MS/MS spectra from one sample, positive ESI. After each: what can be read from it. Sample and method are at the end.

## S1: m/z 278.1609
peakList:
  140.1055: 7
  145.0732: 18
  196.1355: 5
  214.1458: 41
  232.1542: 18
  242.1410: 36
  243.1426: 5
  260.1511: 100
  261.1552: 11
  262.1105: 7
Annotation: Ion formula probably C12H24NO6+. This scan alone may not settle the call. Retention time: 110 s.
Possible structures for C12H23NO6 [M+H]+ (probability): O=C(O)CCCCCN1CC(O)C(O)C(O)C1CO: 9%; O=COCCCCCN1CC(O)C(O)C(O)C1CO: 3%; something else: 88%
Peaks: 260.1511: C12H22NO5+; 232.1542: C11H22NO4+

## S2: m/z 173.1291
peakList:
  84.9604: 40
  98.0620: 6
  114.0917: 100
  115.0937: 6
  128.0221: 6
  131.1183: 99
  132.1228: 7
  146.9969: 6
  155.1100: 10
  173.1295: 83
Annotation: Likely formula C8H16N2O2 ([M+H]+, ion C8H17N2O2+). This scan alone may not settle the call. Retention time: 110 s.
Peaks: 173.1295: C8H17N2O2+ (precursor); 131.1183: C6H15N2O+; 114.0917: C6H12NO+

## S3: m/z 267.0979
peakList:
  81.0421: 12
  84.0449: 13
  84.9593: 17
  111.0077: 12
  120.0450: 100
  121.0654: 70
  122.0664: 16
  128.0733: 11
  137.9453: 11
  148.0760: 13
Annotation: Ion formula probably C12H15N2O5+. Retention time: 109 s.
Possible structures for C12H14N2O5 [M+H]+ (probability): Aminobenzoyl-glutamate, Nc1ccc(C(=O)NC(CCC(=O)O)C(=O)O)cc1: 36%; something else: 64%
Peaks: 148.0760: C9H10NO+; 121.0654: C8H9O+; 120.0450: C7H6NO+; 111.0077: C5H3O3+; 84.0449: C4H6NO+

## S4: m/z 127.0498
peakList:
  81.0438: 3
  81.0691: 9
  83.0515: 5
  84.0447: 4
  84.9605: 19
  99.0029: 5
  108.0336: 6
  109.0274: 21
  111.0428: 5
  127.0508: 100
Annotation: Composition C5H7N2O2+; not identified further. This scan alone may not settle the call. Retention time: 108 s.

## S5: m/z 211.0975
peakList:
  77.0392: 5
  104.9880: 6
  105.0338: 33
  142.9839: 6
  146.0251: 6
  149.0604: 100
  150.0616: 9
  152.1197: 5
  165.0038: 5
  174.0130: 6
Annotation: Likely 2-(2-Hydroxyethoxy)ethyl benzoate, O=C(OCCOCCO)c1ccccc1 (C11H14O4, [M+H]+). This scan alone may not settle the call. Retention time: 109 s.
Possible structures for C11H14O4 [M+H]+ (probability): 2-(2-Hydroxyethoxy)ethyl benzoate, O=C(OCCOCCO)c1ccccc1: 71%; something else: 29%
Peaks: 149.0604: C9H9O2+ (piece *CCOC(=O)c1ccccc1); 105.0338: C7H5O+ benzoyl; 77.0392: C6H5+ phenyl

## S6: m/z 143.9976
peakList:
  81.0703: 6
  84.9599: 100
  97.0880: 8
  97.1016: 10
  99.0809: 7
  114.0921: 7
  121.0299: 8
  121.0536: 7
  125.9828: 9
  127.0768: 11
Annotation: Likely inorganic or metal-containing ion. This scan alone may not settle the call. Retention time: 109 s.

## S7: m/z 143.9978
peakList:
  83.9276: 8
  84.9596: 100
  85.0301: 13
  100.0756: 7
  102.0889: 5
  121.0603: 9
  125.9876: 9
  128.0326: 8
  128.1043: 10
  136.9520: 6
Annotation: Likely calcium adduct ion: CaC3H6NO3+. This scan alone may not settle the call. Retention time: 110 s.

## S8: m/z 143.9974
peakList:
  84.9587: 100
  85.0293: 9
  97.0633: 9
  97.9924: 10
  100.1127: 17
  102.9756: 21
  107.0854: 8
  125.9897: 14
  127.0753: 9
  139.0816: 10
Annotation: Likely inorganic or metal-containing ion. This scan alone may not settle the call. Retention time: 108 s.

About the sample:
Organism or sample type: Homo sapiens
Instrument: maXis
Study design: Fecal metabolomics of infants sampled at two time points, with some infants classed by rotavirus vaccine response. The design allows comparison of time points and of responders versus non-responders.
Material: stool
Extract: ethanol extraction
Recent antibiotic use: <1 month
Clinical group: rotavirus vaccine non-responder
Study: CMI - UVA Fecal Metabolomics 10.11.2018
Tags: CMI, GNPS, Fecal, Metabolomics
Repository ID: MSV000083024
